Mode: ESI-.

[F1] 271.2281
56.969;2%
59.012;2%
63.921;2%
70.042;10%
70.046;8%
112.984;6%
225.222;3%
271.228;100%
Losses from the precursor: CH2O2 to 225.222. Best ion formula, uncertain: C16H31O3-. A better scan would help confirm this. RT 26.1 min. Collision energy 21.5.

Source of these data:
Sample origin: Solanum lycopersicum
Acquired on: Thermo Q Exactive Plus Orbitrap
Strain: Moneymaker
Method: C30 reversed phase, negative mode
Treatment: control (no waterlogging)
Material: roots
Extract: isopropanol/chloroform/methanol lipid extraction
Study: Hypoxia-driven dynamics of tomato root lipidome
